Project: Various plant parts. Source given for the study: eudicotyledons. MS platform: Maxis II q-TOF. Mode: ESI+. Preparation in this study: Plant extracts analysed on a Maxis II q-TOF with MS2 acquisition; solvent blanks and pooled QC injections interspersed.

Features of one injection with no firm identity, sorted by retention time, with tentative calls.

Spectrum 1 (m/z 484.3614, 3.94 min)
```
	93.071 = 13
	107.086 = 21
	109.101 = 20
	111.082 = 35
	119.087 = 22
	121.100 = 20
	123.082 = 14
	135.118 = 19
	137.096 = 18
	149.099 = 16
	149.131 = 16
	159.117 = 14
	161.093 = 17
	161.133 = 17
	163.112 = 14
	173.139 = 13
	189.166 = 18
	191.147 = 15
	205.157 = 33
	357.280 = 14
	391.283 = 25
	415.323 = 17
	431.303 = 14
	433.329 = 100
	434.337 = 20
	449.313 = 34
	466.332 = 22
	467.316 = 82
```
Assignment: By mass alone: 107.086 C8H11+, 93.071 C7H9+.

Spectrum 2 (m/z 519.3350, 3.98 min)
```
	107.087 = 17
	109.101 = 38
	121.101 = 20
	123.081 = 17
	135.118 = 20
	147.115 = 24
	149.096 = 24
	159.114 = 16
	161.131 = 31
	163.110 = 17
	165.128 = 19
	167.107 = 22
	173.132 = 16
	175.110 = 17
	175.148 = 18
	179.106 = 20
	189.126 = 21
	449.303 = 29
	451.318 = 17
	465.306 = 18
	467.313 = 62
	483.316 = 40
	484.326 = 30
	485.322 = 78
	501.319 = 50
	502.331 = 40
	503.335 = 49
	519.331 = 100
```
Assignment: Ion formula probably C30H47O7+. A better scan would help confirm this.

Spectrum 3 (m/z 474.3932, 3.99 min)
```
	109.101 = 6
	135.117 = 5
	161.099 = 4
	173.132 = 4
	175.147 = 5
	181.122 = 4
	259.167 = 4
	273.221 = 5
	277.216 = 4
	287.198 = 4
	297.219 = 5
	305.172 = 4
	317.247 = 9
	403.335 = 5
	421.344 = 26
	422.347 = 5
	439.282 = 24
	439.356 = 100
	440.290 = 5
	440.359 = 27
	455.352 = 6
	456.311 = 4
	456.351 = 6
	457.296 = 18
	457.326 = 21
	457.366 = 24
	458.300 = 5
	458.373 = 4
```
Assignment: Ion formula probably C30H52NO3+.

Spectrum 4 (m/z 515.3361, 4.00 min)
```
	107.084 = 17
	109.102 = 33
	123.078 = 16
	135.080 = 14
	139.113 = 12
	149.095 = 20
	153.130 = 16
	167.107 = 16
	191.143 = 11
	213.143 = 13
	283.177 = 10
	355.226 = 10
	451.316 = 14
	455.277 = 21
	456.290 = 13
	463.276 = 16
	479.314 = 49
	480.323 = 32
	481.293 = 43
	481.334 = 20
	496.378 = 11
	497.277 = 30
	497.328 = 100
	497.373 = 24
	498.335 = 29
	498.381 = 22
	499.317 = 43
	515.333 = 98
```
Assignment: Mass differences fit H2O to 497.328, 2 H2O to 479.314. By mass alone: 139.113 C9H15O+, 109.102 C8H13+.

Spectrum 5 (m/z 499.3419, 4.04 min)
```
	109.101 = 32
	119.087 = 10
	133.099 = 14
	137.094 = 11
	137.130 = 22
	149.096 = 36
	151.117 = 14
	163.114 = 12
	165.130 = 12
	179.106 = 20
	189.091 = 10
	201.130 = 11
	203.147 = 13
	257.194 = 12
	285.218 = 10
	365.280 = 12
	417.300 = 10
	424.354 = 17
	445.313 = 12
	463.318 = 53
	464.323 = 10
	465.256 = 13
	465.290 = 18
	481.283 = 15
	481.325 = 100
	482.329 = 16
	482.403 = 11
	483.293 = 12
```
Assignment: Mass differences fit 3 H2O to 445.313. By mass alone: 119.087 C9H11+.

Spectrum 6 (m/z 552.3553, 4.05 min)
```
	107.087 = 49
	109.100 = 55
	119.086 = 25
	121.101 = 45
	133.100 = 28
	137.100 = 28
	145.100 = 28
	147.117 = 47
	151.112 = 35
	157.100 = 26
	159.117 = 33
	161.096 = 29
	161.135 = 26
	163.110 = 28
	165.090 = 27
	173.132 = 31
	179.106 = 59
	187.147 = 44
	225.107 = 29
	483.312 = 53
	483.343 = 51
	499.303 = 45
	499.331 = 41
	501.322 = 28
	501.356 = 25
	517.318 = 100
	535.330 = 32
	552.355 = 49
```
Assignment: Ion formula probably C30H50NO8+.

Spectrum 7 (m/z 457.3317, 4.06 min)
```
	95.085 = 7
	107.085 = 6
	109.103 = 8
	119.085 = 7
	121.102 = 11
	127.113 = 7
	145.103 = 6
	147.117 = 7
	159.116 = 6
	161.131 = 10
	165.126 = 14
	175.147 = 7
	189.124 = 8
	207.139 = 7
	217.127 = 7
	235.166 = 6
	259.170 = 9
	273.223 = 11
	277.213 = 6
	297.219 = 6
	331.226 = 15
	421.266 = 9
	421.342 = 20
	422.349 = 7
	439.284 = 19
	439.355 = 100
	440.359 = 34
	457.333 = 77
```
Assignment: Ion formula probably C29H45O4+.

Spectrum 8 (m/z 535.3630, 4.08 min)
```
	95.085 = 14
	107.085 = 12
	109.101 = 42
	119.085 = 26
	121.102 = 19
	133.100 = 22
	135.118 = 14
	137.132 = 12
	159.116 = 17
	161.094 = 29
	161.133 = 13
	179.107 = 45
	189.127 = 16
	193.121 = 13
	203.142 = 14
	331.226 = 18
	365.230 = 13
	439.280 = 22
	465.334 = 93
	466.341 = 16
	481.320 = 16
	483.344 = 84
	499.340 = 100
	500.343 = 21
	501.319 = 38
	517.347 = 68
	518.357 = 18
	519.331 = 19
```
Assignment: Mass differences fit 2 H2O to 499.340. By mass alone: 137.132 C10H17+, 119.085 C9H11+.
